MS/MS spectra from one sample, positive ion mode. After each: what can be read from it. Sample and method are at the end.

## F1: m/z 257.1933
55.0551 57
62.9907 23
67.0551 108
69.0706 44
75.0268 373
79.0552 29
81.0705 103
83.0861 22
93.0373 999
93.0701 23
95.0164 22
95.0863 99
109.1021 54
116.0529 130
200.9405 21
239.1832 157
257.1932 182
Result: Likely aluminium adduct ion: AlC13H28NO2+. Retention 407 s.

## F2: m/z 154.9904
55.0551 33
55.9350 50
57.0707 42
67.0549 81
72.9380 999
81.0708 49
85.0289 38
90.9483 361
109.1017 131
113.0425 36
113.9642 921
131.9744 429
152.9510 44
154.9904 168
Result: Likely inorganic or metal-containing ion. Retention 421 s.

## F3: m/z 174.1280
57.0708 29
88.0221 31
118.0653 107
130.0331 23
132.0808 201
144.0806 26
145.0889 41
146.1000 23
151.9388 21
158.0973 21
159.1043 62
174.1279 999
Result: Likely 2,2,4-Trimethyl-1,2-dihydroquinoline, CC1=CC(C)(C)Nc2ccccc21 or a close isomer (C12H15N, [M+H]+). Likely class: Quinolines and derivatives. Retention 394 s.
Possible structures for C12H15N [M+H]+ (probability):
2,2,4-Trimethyl-1,2-dihydroquinoline, CC1=CC(C)(C)Nc2ccccc21: 0.46
not listed: 0.54
Assigned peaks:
57.0708 C4H9+ (C8H7N lost)
118.0653 C8H8N+ (C4H8 lost)
132.0808 C9H10N+ (C3H6 lost)
144.0806 C10H10N+ (C2H6 lost)
145.0889 C10H11N+•
158.0973 C11H12N+ (CH4 lost)
159.1043 C11H13N+•
174.1279 precursor

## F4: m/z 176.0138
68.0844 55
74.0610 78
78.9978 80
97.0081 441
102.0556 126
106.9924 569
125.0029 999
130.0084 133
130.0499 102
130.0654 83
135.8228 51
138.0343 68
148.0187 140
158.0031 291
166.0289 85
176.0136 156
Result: Losses from the precursor: H2O to 158.0031, CO to 148.0187, CH2O2 to 130.0084. Formula: undetermined. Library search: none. Retention 424 s.

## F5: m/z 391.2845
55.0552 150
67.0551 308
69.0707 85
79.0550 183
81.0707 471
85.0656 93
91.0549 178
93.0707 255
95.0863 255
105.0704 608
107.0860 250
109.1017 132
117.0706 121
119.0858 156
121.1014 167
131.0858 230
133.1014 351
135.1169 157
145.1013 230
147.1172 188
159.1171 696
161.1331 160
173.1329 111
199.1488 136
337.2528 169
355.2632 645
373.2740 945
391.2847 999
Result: Ion C24H39O4+, likely [M+H]+ of C24H38O4; structure open. Retention 404 s.
Possible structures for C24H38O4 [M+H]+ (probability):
CC(CCC(=O)O)C1CCC2C3CC(=O)C4CC(O)CCC4(C)C3CCC12C: 0.09
3beta,7beta-Dihydroxychol-5-en-24-oic Acid, CC(CCC(=O)O)C1CCC2C3C(O)C=C4CC(O)CCC4(C)C3CCC12C: 0.05
not listed: 0.86
Assigned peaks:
55.0552 C4H7+
67.0551 C5H7+
69.0707 C5H9+
79.0550 C6H7+
81.0707 C6H9+
85.0656 C5H9O+
91.0549 C7H7+
93.0707 C7H9+
95.0863 C7H11+
105.0704 C8H9+
107.0860 C8H11+
109.1017 C8H13+
117.0706 C9H9+
119.0858 C9H11+
121.1014 C9H13+
131.0858 C10H11+
133.1014 C10H13+
135.1169 C10H15+
145.1013 C11H13+
147.1172 C11H15+
159.1171 C12H15+
161.1331 C12H17+
173.1329 C13H17+
199.1488 C15H19+ (C9H20O4 lost)
391.2847 precursor

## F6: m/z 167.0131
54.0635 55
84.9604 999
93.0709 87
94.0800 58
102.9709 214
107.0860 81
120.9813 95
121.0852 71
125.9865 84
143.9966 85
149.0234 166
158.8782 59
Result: Likely inorganic or metal-containing ion. This scan alone may not settle the call. Retention 409 s.

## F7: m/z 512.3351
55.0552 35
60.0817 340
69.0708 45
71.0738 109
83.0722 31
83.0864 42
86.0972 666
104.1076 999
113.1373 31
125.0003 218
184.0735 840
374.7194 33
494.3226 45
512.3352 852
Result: A weak lead: LPC 16:0;O, C24H50NO8P, [M+H]+. Retention 409 s.
Assigned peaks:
60.0817 C3H10N+
69.0708 C5H9+
83.0864 C6H11+
86.0972 C5H12N+
104.1076 C5H14NO+
125.0003 C2H6O4P+
184.0735 C5H15NO4P+
512.3352 precursor

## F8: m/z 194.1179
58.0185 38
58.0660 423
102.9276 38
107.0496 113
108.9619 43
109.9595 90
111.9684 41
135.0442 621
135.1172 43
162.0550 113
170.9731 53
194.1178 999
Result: [M]+ of C11H16NO2; best candidate, uncertain: (4-carboxyphenyl)methyl-trimethylazanium, C[N+](C)(C)Cc1ccc(C(=O)O)cc1. Retention 418 s.
Possible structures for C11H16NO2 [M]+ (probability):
(4-carboxyphenyl)methyl-trimethylazanium, C[N+](C)(C)Cc1ccc(C(=O)O)cc1: 0.55
(3-carboxyphenyl)methyl-trimethylazanium, C[N+](C)(C)Cc1cccc(C(=O)O)c1: 0.06
not listed: 0.39
Assigned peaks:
58.0660 C3H8N+ (C8H8O2 lost)
107.0496 C7H7O+ (C4H9NO lost)
135.0442 C8H7O2+ (C3H9N lost)
135.1172 C10H15+ (CHNO2 lost)
194.1178 precursor

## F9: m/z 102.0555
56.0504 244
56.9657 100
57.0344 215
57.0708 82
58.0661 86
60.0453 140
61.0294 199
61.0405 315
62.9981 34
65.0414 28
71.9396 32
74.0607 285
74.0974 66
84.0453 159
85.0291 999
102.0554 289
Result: Ion C4H8NO2+, likely [M+H]+ of C4H7NO2; structure open. Retention 399 s.
Possible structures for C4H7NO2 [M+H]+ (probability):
Acetoacetamide, CC(=O)CC(N)=O: 0.27
not listed: 0.73
Assigned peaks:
56.0504 C3H6N+ (CH2O2 lost)
57.0344 C3H5O+ (CH3NO lost)
58.0661 C3H8N+ (CO2 lost)
60.0453 C2H6NO+ (C2H2O lost)
61.0294 C2H5O2+ (C2H3N lost)
74.0607 C3H8NO+ (CO lost)
84.0453 C4H6NO+ (H2O lost)
85.0291 C4H5O2+ (NH3 lost)
102.0554 precursor

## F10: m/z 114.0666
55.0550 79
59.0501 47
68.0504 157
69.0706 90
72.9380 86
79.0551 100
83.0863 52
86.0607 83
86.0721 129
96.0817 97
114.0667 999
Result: Composition C4H8N3O+; not identified further. Retention 397 s.

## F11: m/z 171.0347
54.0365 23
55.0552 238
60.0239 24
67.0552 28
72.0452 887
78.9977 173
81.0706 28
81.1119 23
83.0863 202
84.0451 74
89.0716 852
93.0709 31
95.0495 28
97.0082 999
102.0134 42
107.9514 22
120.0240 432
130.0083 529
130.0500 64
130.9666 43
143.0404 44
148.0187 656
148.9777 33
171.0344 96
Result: Low-mass fragments fit 84.0451 C4H6NO+. Formula: undetermined. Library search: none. Retention 431 s.

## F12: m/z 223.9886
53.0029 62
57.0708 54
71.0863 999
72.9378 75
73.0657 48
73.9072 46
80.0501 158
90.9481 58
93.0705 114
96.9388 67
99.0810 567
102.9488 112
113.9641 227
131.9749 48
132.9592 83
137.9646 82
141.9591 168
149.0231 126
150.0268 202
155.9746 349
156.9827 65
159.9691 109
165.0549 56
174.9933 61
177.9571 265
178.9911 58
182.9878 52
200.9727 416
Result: Likely inorganic or metal-containing ion. Retention 425 s.

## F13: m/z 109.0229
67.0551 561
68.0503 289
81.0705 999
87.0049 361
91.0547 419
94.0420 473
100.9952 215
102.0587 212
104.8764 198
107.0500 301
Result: Formula: undetermined. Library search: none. Retention 411 s.

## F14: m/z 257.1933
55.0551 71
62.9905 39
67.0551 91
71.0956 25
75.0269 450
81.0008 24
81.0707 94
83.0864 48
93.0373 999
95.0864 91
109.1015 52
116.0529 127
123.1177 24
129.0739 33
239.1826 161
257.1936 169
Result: Likely aluminium adduct ion: AlC13H28NO2+. Retention 434 s.

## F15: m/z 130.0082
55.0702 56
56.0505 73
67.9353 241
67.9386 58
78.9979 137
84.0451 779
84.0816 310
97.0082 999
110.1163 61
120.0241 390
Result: Likely aluminium adduct ion: AlC3H5NO3+. Retention 413 s.

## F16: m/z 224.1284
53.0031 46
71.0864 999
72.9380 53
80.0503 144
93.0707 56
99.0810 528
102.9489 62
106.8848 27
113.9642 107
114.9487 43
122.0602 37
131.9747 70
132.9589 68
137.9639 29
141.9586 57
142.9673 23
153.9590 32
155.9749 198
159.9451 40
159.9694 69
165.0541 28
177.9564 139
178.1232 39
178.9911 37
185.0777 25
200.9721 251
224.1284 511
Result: Tentative composition C12H18NO3+. Retention 423 s.
Assigned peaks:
53.0031 C3HO+ (C9H17NO2 lost)
71.0864 C5H11+ (C7H7NO3 lost)
80.0503 C5H6N+ (C7H12O3 lost)
93.0707 C7H9+ (C5H9NO3 lost)
99.0810 C6H11O+ (C6H7NO2 lost)
224.1284 precursor

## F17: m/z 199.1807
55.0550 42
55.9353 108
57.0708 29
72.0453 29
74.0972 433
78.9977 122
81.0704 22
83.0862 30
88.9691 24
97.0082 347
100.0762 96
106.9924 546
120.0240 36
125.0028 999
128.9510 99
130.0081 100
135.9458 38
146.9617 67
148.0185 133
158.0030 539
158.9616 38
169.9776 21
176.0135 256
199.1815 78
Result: Tentative composition C11H23N2O+. This scan alone may not settle the call. Some main peaks are unassigned, so the spectrum may be mixed. Retention 415 s.

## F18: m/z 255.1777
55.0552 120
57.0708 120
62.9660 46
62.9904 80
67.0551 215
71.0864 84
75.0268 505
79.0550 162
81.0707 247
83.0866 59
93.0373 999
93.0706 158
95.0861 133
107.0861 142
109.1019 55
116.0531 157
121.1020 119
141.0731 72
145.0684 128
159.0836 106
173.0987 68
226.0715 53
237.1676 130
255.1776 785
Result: Losses from the precursor: H2O to 237.1676. Formula candidates: C15H27OS+ (score 0.70, explains 77%). Under C15H27OS+: assigned ions: 237.1676 C15H25S+, 145.0684 C7H13OS+, 141.0731 C8H13S+, 121.1020 C9H13+, 109.1019 C8H13+, 107.0861 C8H11+, 95.0861 C7H11+, 93.0706 C7H9+, 93.0373 C3H9OS+, 83.0866 C6H11+, 81.0707 C6H9+, 79.0550 C6H7+, 75.0268 C3H7S+, 71.0864 C5H11+, 67.0551 C5H7+, 62.9904 CH3OS+, 57.0708 C4H9+, 55.0552 C4H7+. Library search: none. Retention 408 s.

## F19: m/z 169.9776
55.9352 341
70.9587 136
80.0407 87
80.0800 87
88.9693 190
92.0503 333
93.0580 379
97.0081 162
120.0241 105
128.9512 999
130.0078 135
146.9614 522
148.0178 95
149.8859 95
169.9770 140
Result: Likely inorganic or metal-containing ion. Retention 424 s.

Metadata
Source: Mus musculus
MS platform: Q Exactive
Preparation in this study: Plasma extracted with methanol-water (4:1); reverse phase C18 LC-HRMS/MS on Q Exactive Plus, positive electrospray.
Health: healthy
Strain: C57Bl/6j
Treatment: control diet
Method: C18 positive, Q Exactive Plus
Material: blood plasma
Extract: methanol-water (4:1)
Data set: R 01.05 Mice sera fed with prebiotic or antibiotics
